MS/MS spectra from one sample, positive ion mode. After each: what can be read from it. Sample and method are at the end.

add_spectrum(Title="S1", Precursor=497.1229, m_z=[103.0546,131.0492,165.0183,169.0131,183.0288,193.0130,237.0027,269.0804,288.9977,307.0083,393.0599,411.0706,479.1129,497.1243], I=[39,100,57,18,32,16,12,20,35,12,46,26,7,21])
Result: Ion formula probably C29H21O8+. Estimated probability 0.61. Collision energy 27.5.
Peaks:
497.1243 precursor
479.1129 C29H19O7+ loss of H2O
393.0599 C21H13O8+ loss of C8H8
269.0804 C16H13O4+
193.0130 C9H5O5+
183.0288 C8H7O5+
169.0131 C7H5O5+
165.0183 C8H5O4+
131.0492 C9H7O+
103.0546 C8H7+

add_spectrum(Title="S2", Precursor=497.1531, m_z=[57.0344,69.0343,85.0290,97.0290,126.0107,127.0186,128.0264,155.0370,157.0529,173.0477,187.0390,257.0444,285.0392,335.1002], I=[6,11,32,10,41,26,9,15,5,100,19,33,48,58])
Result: Precursor loses C6H10O5 to 335.1002, C12H20O10 to 173.0477. Low-mass fragments fit 97.0290 C5H5O2+, 85.0290 C4H5O2+. Ranked ion formulas (unconfirmed): C23H26N2NaO9+ (score 0.17, explains 90%). Collision energy 27.5.

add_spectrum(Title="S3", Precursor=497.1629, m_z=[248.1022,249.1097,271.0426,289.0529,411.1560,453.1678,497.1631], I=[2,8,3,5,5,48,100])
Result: C21H30NaO12+; most likely C21H30O12 as [M+Na]+. No structure assigned. Collision energy 27.5.

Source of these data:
Study organism: Scutellaria barbata
Mass spectrometer: Q Exactive
Project: Reference metabolome of Scutellaria barbata, several tissues, redundant spectra removed
